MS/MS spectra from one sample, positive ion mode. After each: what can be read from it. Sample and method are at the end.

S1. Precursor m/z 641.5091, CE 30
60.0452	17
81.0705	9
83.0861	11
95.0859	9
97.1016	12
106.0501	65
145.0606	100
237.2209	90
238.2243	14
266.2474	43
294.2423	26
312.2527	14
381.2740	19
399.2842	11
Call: Likely formula C36H68N2O7 ([M+H]+, ion C36H69N2O7+). Class: Carboxylic acids and derivatives. Retention time: 112 s.
Annotated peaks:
  60.0452: C2H6NO+
  81.0705: C6H9+
  83.0861: C6H11+
  95.0859: C7H11+
  97.1016: C7H13+
  106.0501: C3H8NO3+
  145.0606: C5H9N2O3+
  237.2209: C16H29O+
  266.2474: C17H32NO+
  294.2423: C18H32NO2+
  312.2527: C18H34NO3+
  381.2740: C21H37N2O4+
  399.2842: C21H39N2O5+
Chance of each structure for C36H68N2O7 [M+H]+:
  CC(C)CCCCCCCCCCCC(=O)OC(CCCCCCCCCCC(C)C)CC(=O)NCC(=O)NC(CO)C(=O)O, p=10%
  Topostin D (D640), CCCCCCCCCCCCCC(CC(=O)NCC(=O)NC(CO)C(=O)O)OC(=O)CCCCCCCCCCCC(C)C, p=8%
  something else, p=82%

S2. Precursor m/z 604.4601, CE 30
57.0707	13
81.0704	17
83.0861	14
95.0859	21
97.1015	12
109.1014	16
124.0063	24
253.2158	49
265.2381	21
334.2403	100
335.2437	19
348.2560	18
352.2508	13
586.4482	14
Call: Likely formula C33H65NO6S ([M+H]+, ion C33H66NO6S+). The spectrum may be mixed. Retention time: 112 s.
Annotated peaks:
  57.0707: C4H9+
  81.0704: C6H9+
  83.0861: C6H11+
  95.0859: C7H11+
  97.1015: C7H13+
  109.1014: C8H13+
  124.0063: C2H6NO3S+
  253.2158: C16H29O2+
  334.2403: C17H36NO3S+
  348.2560: C18H38NO3S+
  352.2508: C17H38NO4S+
  586.4482: C33H64NO5S+ (H2O lost)

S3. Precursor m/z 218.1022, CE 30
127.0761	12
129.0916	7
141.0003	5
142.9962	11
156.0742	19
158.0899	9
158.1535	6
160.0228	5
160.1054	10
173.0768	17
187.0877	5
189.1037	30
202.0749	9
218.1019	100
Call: Fragments with one fitting formula: 129.0916 C7H13O2+, 127.0761 C7H11O2+. No confident formula. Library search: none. Retention time: 113 s.

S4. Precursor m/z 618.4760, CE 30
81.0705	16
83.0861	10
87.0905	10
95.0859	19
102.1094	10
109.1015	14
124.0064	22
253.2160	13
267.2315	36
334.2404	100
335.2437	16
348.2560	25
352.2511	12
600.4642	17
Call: Likely formula C34H67NO6S ([M+H]+, ion C34H68NO6S+). Class: Fatty Acyls. Retention time: 113 s.
Annotated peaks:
  81.0705: C6H9+
  83.0861: C6H11+
  95.0859: C7H11+
  109.1015: C8H13+
  124.0064: C2H6NO3S+
  253.2160: C16H29O2+
  267.2315: C17H31O2+
  334.2404: C17H36NO3S+
  348.2560: C18H38NO3S+
  352.2511: C17H38NO4S+
  600.4642: C34H66NO5S+ (H2O lost)
Chance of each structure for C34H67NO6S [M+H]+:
  CC(C)CCCCCCCCCCCC(=O)CC(=O)NC(CS(=O)(=O)O)C(O)CCCCCCCCCCCC(C)C (in silico), p=10%
  something else, p=90%

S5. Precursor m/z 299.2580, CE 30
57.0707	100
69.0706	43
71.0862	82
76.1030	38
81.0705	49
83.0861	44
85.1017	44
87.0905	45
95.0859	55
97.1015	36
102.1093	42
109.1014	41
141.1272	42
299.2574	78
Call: Probably MG 15:0, C18H36O4, as [M+H-H2O]+. Retention time: 113 s.
Annotated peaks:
  57.0707: C4H9+
  69.0706: C5H9+
  71.0862: C5H11+
  81.0705: C6H9+
  83.0861: C6H11+
  85.1017: C6H13+
  95.0859: C7H11+
  97.1015: C7H13+
  109.1014: C8H13+
  141.1272: C9H17O+
  299.2574: C18H35O3+ (precursor)

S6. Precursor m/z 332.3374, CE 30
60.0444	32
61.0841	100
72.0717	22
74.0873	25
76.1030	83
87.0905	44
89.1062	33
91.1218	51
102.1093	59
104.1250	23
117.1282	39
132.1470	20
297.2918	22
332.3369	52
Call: Fragments with one fitting formula: 117.1282 C7H17O+, 60.0444 C2H6NO+. No confident formula. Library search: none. Retention time: 113 s.

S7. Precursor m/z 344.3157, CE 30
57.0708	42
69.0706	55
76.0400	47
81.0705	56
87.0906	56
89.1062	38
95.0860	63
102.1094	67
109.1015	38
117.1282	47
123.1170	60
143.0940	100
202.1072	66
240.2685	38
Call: Ion formula probably C20H42NO3+. Retention time: 113 s.
Annotated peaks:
  57.0708: C4H9+
  69.0706: C5H9+
  76.0400: C2H6NO2+
  81.0705: C6H9+
  95.0860: C7H11+
  109.1015: C8H13+
  117.1282: C7H17O+
  123.1170: C9H15+
  240.2685: C16H34N+

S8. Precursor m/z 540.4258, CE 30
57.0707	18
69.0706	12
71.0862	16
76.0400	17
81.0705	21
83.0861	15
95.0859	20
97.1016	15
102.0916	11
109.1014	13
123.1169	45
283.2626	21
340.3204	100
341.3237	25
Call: Ion formula probably C31H58NO6+. The call may need more than this one scan. Retention time: 113 s.
Annotated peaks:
  57.0707: C4H9+
  69.0706: C5H9+
  71.0862: C5H11+
  81.0705: C6H9+
  83.0861: C6H11+
  95.0859: C7H11+
  97.1016: C7H13+
  109.1014: C8H13+
  123.1169: C9H15+
  283.2626: C18H35O2+
  340.3204: C21H42NO2+

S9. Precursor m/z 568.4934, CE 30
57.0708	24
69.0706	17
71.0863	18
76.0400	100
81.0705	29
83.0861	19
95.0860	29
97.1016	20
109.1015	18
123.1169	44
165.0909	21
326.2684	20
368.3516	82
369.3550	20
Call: Likely formula C34H65NO5 ([M+H]+, ion C34H66NO5+). Retention time: 114 s.
Annotated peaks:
  57.0708: C4H9+
  69.0706: C5H9+
  71.0863: C5H11+
  76.0400: C2H6NO2+
  81.0705: C6H9+
  83.0861: C6H11+
  95.0860: C7H11+
  97.1016: C7H13+
  109.1015: C8H13+
  123.1169: C9H15+
  165.0909: C10H13O2+
  326.2684: C19H36NO3+
  368.3516: C23H46NO2+
Chance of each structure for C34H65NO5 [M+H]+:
  CC(C)CCCCCCCCCCCC(=O)OC(CCCCCCCCCCCC(C)C)CC(=O)NCC(=O)O, p=11%
  something else, p=89%

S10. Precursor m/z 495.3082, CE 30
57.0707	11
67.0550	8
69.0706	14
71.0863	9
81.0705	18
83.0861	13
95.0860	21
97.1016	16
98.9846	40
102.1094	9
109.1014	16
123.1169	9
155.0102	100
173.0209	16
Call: Likely formula C24H47O8P ([M+H]+, ion C24H48O8P+). Retention time: 114 s.
Annotated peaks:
  57.0707: C4H9+
  67.0550: C5H7+
  69.0706: C5H9+
  71.0863: C5H11+
  81.0705: C6H9+
  83.0861: C6H11+
  95.0860: C7H11+
  97.1016: C7H13+
  98.9846: H4O4P+
  109.1014: C8H13+
  123.1169: C9H15+
  155.0102: C3H8O5P+
  173.0209: C3H10O6P+

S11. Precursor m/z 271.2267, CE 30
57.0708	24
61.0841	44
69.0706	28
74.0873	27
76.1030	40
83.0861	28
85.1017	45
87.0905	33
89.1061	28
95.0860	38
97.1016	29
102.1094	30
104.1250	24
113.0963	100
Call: Likely formula C16H30O3 ([M+H]+, ion C16H31O3+). Retention time: 114 s.
Annotated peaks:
  57.0708: C4H9+
  69.0706: C5H9+
  83.0861: C6H11+
  85.1017: C6H13+
  95.0860: C7H11+
  97.1016: C7H13+
  113.0963: C7H13O+

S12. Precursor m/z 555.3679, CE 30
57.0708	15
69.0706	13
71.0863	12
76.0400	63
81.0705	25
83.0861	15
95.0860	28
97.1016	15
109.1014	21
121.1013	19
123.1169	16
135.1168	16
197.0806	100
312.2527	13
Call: Fragments with one fitting formula: 135.1168 C10H15+, 123.1169 C9H15+, 121.1013 C9H13+, 109.1014 C8H13+, 97.1016 C7H13+, 95.0860 C7H11+, 83.0861 C6H11+, 81.0705 C6H9+, 76.0400 C2H6NO2+, 71.0863 C5H11+, 69.0706 C5H9+, 57.0708 C4H9+. No confident formula. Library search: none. Retention time: 115 s.

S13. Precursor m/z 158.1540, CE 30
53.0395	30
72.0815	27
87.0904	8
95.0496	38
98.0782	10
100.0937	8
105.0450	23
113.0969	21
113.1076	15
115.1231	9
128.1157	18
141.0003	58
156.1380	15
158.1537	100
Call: Likely formula C9H19NO ([M+H]+, ion C9H20NO+). The spectrum may be mixed. Retention time: 115 s.

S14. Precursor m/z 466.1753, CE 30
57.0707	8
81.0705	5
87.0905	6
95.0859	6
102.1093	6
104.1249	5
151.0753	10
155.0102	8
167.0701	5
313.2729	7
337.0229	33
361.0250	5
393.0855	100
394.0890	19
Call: Fragments with one fitting formula: 95.0859 C7H11+, 81.0705 C6H9+, 57.0707 C4H9+. No confident formula. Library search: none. Retention time: 116 s.

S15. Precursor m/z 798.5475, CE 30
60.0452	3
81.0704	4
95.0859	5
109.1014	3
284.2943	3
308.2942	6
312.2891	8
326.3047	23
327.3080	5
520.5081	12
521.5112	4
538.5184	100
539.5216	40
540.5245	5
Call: Tentatively the lipid PI-Cer 34:0;O3 (C40H80NO12P, [M+H]+). Retention time: 117 s.
Annotated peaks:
  95.0859: C7H11+
  308.2942: C20H38NO+
  312.2891: C19H38NO2+
  326.3047: C20H40NO2+
  520.5081: C34H66NO2+
  538.5184: C34H68NO3+

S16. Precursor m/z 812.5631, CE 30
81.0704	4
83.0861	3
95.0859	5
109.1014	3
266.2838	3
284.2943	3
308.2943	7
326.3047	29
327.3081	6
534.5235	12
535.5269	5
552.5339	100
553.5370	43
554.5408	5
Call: Tentatively the lipid PI-Cer 35:0;O3 (C41H82NO12P, [M+H]+). Retention time: 117 s.
Annotated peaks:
  95.0859: C7H11+
  308.2943: C20H38NO+
  326.3047: C20H40NO2+
  534.5235: C35H68NO2+
  552.5339: C35H70NO3+

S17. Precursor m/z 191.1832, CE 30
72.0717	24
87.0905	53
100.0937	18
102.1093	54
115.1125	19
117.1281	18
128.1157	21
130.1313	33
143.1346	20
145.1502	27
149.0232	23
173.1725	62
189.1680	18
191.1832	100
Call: Neutral losses: H2O to 173.1725. No confident formula. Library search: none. Retention time: 117 s.

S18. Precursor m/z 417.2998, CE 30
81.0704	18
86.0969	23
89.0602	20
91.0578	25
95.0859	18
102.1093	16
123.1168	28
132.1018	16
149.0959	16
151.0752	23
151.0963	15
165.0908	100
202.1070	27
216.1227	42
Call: Fragments with one fitting formula: 123.1168 C9H15+, 95.0859 C7H11+, 89.0602 C4H9O2+, 86.0969 C5H12N+, 81.0704 C6H9+. Possible markers: 89.0602 (polyethylene glycol unit), 86.0969 (leucine or isoleucine immonium). No confident formula. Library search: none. Retention time: 118 s.

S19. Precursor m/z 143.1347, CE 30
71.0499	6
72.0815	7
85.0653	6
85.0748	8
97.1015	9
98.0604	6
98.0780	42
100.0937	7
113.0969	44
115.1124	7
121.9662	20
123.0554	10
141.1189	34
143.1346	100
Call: Neutral losses: C2H7N to 98.0780. No confident formula. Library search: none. Retention time: 118 s.

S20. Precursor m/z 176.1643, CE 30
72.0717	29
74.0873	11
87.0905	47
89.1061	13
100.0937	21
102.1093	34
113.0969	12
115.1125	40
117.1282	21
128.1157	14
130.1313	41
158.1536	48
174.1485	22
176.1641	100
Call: Ion formula probably C9H22NO2+. Retention time: 119 s.

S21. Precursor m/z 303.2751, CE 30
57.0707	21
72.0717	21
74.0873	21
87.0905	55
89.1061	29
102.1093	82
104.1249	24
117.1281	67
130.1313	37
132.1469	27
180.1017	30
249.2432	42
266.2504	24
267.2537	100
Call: Neutral losses: 2 H2O to 267.2537, 3 H2O to 249.2432. Fragments with one fitting formula: 57.0707 C4H9+. No confident formula. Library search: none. Retention time: 119 s.

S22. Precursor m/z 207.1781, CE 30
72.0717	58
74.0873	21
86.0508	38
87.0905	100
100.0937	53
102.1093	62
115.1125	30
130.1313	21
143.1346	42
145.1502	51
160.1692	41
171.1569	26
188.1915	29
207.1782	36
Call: Neutral losses: 2 H2O to 171.1569. No confident formula. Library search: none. Retention time: 119 s.

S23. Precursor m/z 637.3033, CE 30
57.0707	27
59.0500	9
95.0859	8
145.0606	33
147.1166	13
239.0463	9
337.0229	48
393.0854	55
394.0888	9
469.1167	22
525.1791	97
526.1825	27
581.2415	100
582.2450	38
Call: Ion formula probably C33H51O8P2+. Retention time: 119 s.
Annotated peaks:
  57.0707: C4H9+
  59.0500: C3H7O+
  95.0859: C7H11+
  147.1166: C11H15+
  393.0854: C15H23O8P2+
  469.1167: C21H27O8P2+
  525.1791: C25H35O8P2+
  581.2415: C29H43O8P2+ (C4H8 lost)
Chance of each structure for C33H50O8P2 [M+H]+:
  CC(C)(C)c1ccc(OP2(=O)OCC3(CO2)COP(=O)(Oc2ccc(C(C)(C)C)cc2C(C)(C)C)OC3)c(C(C)(C)C)c1, p=47%
  something else, p=53%

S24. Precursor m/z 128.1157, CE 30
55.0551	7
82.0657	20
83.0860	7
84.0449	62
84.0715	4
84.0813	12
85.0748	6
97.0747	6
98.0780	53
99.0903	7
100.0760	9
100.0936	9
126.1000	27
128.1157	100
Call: No confident formula. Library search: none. Retention time: 120 s.

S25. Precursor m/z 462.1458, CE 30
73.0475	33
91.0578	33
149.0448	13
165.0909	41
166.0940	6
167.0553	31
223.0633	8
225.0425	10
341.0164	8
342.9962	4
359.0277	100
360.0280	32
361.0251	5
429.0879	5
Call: Reads as siloxane background ion. Retention time: 120 s.

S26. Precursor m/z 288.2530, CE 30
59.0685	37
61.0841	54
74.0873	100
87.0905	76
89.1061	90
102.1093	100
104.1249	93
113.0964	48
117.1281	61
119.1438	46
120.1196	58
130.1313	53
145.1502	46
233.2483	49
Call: The ion is C16H34NO3+. This scan alone may not settle the call. Some main peaks are unassigned, so the spectrum may be mixed. Retention time: 120 s.

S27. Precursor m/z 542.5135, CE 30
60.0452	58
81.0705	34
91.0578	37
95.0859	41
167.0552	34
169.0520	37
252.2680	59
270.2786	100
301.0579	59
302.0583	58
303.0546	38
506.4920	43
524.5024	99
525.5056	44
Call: Probably Cer 33:0;O3, C33H67NO4, as [M+H]+. Retention time: 121 s.
Annotated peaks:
  60.0452: C2H6NO+
  81.0705: C6H9+
  95.0859: C7H11+
  252.2680: C17H34N+
  270.2786: C17H36NO+
  506.4920: C33H64NO2+ (2 H2O lost)
  524.5024: C33H66NO3+ (H2O lost)

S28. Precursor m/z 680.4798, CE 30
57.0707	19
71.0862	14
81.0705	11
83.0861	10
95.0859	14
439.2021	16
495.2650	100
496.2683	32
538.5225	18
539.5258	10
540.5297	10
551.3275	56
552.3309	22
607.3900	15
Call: [M+NH4]+ of C42H63O4P; a weak lead is Tris(2,4-di-tert-butylphenyl)phosphate, CC(C)(C)c1ccc(OP(=O)(Oc2ccc(C(C)(C)C)cc2C(C)(C)C)Oc2ccc(C(C)(C)C)cc2C(C)(C)C)c(C(C)(C)C)c1 or something close to it. Retention time: 121 s.
Annotated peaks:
  57.0707: C4H9+
  71.0862: C5H11+
  81.0705: C6H9+
  83.0861: C6H11+
  95.0859: C7H11+
  439.2021: C26H32O4P+
  495.2650: C30H40O4P+
  551.3275: C34H48O4P+
  607.3900: C38H56O4P+ (C4H11N lost)
Chance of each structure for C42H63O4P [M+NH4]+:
  Tris(2,4-di-tert-butylphenyl)phosphate, CC(C)(C)c1ccc(OP(=O)(Oc2ccc(C(C)(C)C)cc2C(C)(C)C)Oc2ccc(C(C)(C)C)cc2C(C)(C)C)c(C(C)(C)C)c1, p=13%
  tris(3,5-ditert-butylphenyl) phosphate, CC(C)(C)c1cc(OP(=O)(Oc2cc(C(C)(C)C)cc(C(C)(C)C)c2)Oc2cc(C(C)(C)C)cc(C(C)(C)C)c2)cc(C(C)(C)C)c1, p=3%
  something else, p=84%

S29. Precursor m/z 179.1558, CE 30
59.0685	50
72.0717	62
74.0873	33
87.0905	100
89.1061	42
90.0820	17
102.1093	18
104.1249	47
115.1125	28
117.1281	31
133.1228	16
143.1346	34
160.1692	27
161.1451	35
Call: Neutral losses: H2O to 161.1451, 2 H2O to 143.1346, C2H5NO2 to 104.1249. No confident formula. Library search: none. Retention time: 122 s.

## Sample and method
Organism: Mus musculus gut microbiota
Mass spectrometer: Thermo Q Exactive Orbitrap
Run details: material: culture medium of fecal microbiota; dose: 4 g/L; time: 24 h; treatment: 13C-cellulose; method: HILIC positive mode; chromatography: HILIC; SeQuant ZIC-HILIC (150 x 2.1mm, 5um)
Dataset: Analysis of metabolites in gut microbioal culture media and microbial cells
